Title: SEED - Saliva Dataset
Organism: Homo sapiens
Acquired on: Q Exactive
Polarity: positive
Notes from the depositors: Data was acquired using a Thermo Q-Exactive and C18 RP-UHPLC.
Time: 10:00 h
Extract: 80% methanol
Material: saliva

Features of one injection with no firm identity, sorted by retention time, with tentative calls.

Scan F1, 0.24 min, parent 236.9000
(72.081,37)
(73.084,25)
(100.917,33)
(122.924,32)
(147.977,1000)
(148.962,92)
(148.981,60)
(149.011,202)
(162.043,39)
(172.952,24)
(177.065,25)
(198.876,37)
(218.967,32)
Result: Reads as inorganic or metal-containing ion.

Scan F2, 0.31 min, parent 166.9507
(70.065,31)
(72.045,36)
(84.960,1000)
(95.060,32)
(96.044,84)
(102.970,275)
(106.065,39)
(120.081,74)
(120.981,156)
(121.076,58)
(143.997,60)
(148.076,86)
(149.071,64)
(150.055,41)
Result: Reads as inorganic or metal-containing ion.

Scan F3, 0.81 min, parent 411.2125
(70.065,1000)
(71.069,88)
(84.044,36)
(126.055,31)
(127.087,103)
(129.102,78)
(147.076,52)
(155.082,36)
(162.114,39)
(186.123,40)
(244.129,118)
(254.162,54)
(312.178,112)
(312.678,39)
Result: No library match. Tentative formulas, best first: C19H28N6NaO3+, score 0.16. By mass alone: 147.076 C5H11N2O3+, 129.102 C6H13N2O+, 127.087 C6H11N2O+, 70.065 C4H8N+.

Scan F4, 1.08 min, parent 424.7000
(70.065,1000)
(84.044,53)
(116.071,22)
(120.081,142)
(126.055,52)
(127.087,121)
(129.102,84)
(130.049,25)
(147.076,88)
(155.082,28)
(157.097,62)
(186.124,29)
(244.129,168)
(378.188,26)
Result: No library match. No formula scored well. By mass alone: 147.076 C5H11N2O3+, 129.102 C6H13N2O+, 127.087 C6H11N2O+, 126.055 C6H8NO2+, 120.081 C8H10N+, 84.044 C4H6NO+, 70.065 C4H8N+.

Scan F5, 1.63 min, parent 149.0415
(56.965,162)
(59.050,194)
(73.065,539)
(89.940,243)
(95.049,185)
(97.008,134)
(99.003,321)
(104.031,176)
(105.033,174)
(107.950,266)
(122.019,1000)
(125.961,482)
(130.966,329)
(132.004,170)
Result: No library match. No formula scored well.

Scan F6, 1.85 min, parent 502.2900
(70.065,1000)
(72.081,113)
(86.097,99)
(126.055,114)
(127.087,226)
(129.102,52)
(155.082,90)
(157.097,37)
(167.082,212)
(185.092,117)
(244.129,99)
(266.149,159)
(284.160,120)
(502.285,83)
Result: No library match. Tentative formulas, best first: C27H40N3O6+, score 0.16. By mass alone: 167.082 C8H11N2O2+, 155.082 C7H11N2O2+, 129.102 C6H13N2O+, 127.087 C6H11N2O+, 126.055 C6H8NO2+, 86.097 C5H12N+, 72.081 C4H10N+, 70.065 C4H8N+.

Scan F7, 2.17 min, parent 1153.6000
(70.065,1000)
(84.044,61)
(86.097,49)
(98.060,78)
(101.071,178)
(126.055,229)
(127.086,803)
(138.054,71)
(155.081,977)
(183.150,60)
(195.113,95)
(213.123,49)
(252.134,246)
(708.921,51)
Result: Best ion formula, uncertain: C53H81N14O15+.
Peak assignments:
- 252.134 C12H18N3O3+
- 213.123 C10H17N2O3+
- 195.113 C10H15N2O2+
- 183.150 C10H19N2O+
- 155.081 C7H11N2O2+
- 138.054 C7H8NO2+
- 127.086 C6H11N2O+
- 126.055 C6H8NO2+
- 101.071 C4H9N2O+
- 98.060 C5H8NO+
- 86.097 C5H12N+
- 84.044 C4H6NO+
- 70.065 C4H8N+
Chance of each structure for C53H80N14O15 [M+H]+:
- 0.22 CC(C)CC(NC(=O)C1CCCN1C(=O)C(C)NC(=O)C(CC(=O)O)NC(=O)C(CCCCN)NC(=O)C(Cc1ccccc1)NC(=O)C(CO)NC(=O)C(N)Cc1ccc(O)cc1)C(=O)NCC(=O)NC(CCCN=C(N)N)C(=O)O
- 0.78 not listed

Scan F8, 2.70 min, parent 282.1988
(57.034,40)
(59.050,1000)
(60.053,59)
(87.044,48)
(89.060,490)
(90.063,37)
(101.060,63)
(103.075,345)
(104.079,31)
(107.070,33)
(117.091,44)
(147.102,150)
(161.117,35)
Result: Best ion formula, uncertain: C13H29O6+. What was isolated is the M+1 isotope of that ion.

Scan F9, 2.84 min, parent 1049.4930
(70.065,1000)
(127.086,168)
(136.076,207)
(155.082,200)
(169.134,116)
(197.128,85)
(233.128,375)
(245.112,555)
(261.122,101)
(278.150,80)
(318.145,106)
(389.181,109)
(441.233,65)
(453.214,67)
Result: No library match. No formula scored well. By mass alone: 169.134 C9H17N2O+, 155.082 C7H11N2O2+, 136.076 C8H10NO+, 70.065 C4H8N+.

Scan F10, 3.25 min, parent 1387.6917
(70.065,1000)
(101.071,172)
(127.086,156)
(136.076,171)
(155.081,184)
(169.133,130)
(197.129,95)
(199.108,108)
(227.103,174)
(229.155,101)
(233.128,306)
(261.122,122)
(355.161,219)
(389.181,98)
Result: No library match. No formula scored well. By mass alone: 169.133 C9H17N2O+, 136.076 C8H10NO+, 101.071 C4H9N2O+, 70.065 C4H8N+.

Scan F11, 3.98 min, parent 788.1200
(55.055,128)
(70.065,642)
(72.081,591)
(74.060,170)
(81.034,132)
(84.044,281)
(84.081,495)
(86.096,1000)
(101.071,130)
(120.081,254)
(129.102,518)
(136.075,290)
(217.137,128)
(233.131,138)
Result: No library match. No formula scored well. By mass alone: 120.081 C8H10N+, 101.071 C4H9N2O+, 86.096 C5H12N+, 84.081 C5H10N+, 84.044 C4H6NO+, 81.034 C5H5O+, 74.060 C3H8NO+, 72.081 C4H10N+, 70.065 C4H8N+, 55.055 C4H7+.

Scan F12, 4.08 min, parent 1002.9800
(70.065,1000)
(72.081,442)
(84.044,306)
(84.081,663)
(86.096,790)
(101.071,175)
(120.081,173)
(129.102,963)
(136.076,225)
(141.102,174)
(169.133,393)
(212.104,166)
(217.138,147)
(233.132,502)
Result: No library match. No formula scored well. By mass alone: 136.076 C8H10NO+, 129.102 C6H13N2O+, 120.081 C8H10N+, 101.071 C4H9N2O+, 86.096 C5H12N+, 84.081 C5H10N+, 84.044 C4H6NO+, 72.081 C4H10N+, 70.065 C4H8N+.

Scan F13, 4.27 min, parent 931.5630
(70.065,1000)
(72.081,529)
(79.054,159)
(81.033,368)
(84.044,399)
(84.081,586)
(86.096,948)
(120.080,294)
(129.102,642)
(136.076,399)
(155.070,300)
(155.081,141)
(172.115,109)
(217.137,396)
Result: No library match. No formula scored well. By mass alone: 129.102 C6H13N2O+, 120.080 C8H10N+, 86.096 C5H12N+, 84.081 C5H10N+, 84.044 C4H6NO+, 81.033 C5H5O+, 79.054 C6H7+, 72.081 C4H10N+, 70.065 C4H8N+.

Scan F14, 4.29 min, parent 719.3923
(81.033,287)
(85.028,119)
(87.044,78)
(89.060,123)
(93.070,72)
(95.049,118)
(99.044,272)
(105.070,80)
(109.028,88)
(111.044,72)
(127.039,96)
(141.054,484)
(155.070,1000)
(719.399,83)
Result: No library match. No formula scored well. By mass alone: 111.044 C6H7O2+, 109.028 C6H5O2+, 105.070 C8H9+, 93.070 C7H9+, 89.060 C4H9O2+, 87.044 C4H7O2+, 85.028 C4H5O2+, 81.033 C5H5O+.

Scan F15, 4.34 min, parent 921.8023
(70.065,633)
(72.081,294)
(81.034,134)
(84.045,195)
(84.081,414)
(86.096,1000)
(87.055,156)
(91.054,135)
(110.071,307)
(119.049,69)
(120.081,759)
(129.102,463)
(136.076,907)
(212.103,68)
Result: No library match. No formula scored well. By mass alone: 136.076 C8H10NO+, 129.102 C6H13N2O+, 120.081 C8H10N+, 110.071 C5H8N3+, 91.054 C7H7+, 87.055 C3H7N2O+, 86.096 C5H12N+, 84.081 C5H10N+, 84.045 C4H6NO+, 81.034 C5H5O+, 72.081 C4H10N+, 70.065 C4H8N+.

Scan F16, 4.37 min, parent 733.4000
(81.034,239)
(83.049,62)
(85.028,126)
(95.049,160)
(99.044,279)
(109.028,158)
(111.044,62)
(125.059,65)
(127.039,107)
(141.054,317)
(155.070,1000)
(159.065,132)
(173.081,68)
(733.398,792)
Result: Tentatively OCCOCCOCCOCCOCCOCCOCCOCCOCCOCCOCCOCCOCCOCCOc1ccccc1 (C34H62O15, [M+Na]+). Likely class: Phenol ethers. Another ion of the same compound would help confirm this.
Peak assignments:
- 733.398 precursor
- 173.081 C8H13O4+
- 159.065 C7H11O4+
- 155.070 C8H11O3+
- 141.054 C7H9O3+
- 127.039 C6H7O3+
- 125.059 C7H9O2+
- 111.044 C6H7O2+
- 109.028 C6H5O2+
- 99.044 C5H7O2+
- 95.049 C6H7O+
- 85.028 C4H5O2+
- 83.049 C5H7O+
- 81.034 C5H5O+

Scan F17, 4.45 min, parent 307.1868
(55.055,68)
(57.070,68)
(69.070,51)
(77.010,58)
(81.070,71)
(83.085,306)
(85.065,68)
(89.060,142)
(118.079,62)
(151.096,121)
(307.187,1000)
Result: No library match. Tentative formulas, best first: C13H27N2O6+, score 0.21. By mass alone: 89.060 C4H9O2+, 83.085 C6H11+, 81.070 C6H9+, 69.070 C5H9+, 57.070 C4H9+, 55.055 C4H7+.

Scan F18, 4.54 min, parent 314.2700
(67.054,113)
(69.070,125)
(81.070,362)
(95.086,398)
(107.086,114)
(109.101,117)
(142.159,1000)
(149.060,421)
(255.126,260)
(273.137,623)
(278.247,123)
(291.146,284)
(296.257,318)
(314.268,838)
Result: Best ion formula, uncertain: C18H36NO3+.
Peak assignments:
- 314.268 precursor
- 296.257 C18H34NO2+ loss of H2O
- 278.247 C18H32NO+ loss of 2 H2O
- 142.159 C9H20N+ loss of C9H16O3
- 109.101 C8H13+
- 107.086 C8H11+
- 95.086 C7H11+
- 81.070 C6H9+
- 69.070 C5H9+
- 67.054 C5H7+

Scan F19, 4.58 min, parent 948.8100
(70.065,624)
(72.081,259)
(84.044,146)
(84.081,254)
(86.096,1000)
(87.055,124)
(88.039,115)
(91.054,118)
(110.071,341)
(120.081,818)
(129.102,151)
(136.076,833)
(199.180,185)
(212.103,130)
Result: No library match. No formula scored well. By mass alone: 136.076 C8H10NO+, 129.102 C6H13N2O+, 120.081 C8H10N+, 110.071 C5H8N3+, 91.054 C7H7+, 88.039 C3H6NO2+, 87.055 C3H7N2O+, 86.096 C5H12N+, 84.081 C5H10N+, 84.044 C4H6NO+, 72.081 C4H10N+, 70.065 C4H8N+.

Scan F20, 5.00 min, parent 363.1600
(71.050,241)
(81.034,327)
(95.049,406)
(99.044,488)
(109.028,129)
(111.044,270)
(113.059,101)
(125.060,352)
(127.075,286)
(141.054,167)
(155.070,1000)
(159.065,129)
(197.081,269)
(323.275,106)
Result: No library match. Tentative formulas, best first: C23H23O4+, score 0.29. By mass alone: 155.070 C8H11O3+, 125.060 C7H9O2+, 111.044 C6H7O2+, 109.028 C6H5O2+, 95.049 C6H7O+, 81.034 C5H5O+, 71.050 C4H7O+.

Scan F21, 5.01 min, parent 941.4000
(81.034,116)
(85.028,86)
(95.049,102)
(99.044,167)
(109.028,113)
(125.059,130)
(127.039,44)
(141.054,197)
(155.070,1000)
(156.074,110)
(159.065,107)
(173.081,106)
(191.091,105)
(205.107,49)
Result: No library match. No formula scored well. By mass alone: 109.028 C6H5O2+, 99.044 C5H7O2+, 95.049 C6H7O+, 85.028 C4H5O2+, 81.034 C5H5O+.

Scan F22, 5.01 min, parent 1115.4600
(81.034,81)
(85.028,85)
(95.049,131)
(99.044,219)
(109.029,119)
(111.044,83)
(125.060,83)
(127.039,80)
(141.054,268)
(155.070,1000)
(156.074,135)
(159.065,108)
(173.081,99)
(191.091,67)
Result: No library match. No formula scored well. By mass alone: 155.070 C8H11O3+, 109.029 C6H5O2+, 95.049 C6H7O+, 85.028 C4H5O2+, 81.034 C5H5O+.

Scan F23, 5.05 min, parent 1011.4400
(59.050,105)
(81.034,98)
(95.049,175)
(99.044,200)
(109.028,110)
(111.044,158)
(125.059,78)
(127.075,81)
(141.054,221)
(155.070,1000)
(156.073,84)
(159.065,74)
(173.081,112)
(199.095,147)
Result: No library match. No formula scored well. By mass alone: 155.070 C8H11O3+, 141.054 C7H9O3+, 111.044 C6H7O2+, 109.028 C6H5O2+, 99.044 C5H7O2+, 95.049 C6H7O+, 81.034 C5H5O+, 59.050 C3H7O+.

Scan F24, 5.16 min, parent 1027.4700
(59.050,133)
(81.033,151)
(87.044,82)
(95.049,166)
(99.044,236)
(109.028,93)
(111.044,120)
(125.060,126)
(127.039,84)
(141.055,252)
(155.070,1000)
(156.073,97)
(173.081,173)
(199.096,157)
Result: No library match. No formula scored well. By mass alone: 155.070 C8H11O3+, 141.055 C7H9O3+, 127.039 C6H7O3+, 125.060 C7H9O2+, 111.044 C6H7O2+, 109.028 C6H5O2+, 99.044 C5H7O2+, 95.049 C6H7O+, 87.044 C4H7O2+, 81.033 C5H5O+, 59.050 C3H7O+.

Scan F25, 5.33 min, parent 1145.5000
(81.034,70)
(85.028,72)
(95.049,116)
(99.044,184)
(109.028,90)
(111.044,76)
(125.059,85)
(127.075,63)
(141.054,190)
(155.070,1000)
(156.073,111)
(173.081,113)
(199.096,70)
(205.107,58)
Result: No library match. No formula scored well. By mass alone: 155.070 C8H11O3+, 127.075 C7H11O2+, 111.044 C6H7O2+, 109.028 C6H5O2+, 99.044 C5H7O2+, 95.049 C6H7O+, 85.028 C4H5O2+, 81.034 C5H5O+.

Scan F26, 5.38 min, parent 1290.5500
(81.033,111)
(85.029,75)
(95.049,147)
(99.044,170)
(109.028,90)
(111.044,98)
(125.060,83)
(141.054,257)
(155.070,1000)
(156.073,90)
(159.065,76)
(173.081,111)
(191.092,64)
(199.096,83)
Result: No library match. No formula scored well. By mass alone: 155.070 C8H11O3+, 141.054 C7H9O3+, 125.060 C7H9O2+, 111.044 C6H7O2+, 109.028 C6H5O2+, 99.044 C5H7O2+, 85.029 C4H5O2+, 81.033 C5H5O+.

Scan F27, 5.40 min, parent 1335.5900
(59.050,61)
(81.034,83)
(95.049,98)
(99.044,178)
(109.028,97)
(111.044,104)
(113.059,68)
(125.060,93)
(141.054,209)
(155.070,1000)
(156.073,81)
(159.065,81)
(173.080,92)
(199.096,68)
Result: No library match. No formula scored well. By mass alone: 155.070 C8H11O3+, 125.060 C7H9O2+, 109.028 C6H5O2+, 99.044 C5H7O2+, 95.049 C6H7O+, 81.034 C5H5O+, 59.050 C3H7O+.

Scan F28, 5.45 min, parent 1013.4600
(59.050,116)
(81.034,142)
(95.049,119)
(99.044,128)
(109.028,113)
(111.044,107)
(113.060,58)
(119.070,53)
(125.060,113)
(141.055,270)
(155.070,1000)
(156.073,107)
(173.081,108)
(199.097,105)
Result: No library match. No formula scored well. By mass alone: 155.070 C8H11O3+, 141.055 C7H9O3+, 119.070 C5H11O3+, 113.060 C6H9O2+, 111.044 C6H7O2+, 109.028 C6H5O2+, 95.049 C6H7O+, 81.034 C5H5O+, 59.050 C3H7O+.

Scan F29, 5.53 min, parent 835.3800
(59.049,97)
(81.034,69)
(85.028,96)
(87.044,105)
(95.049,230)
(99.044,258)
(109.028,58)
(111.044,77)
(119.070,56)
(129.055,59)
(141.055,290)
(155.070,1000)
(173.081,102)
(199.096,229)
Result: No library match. No formula scored well. By mass alone: 155.070 C8H11O3+, 141.055 C7H9O3+, 129.055 C6H9O3+, 119.070 C5H11O3+, 111.044 C6H7O2+, 109.028 C6H5O2+, 99.044 C5H7O2+, 95.049 C6H7O+, 87.044 C4H7O2+, 85.028 C4H5O2+, 81.034 C5H5O+, 59.049 C3H7O+.
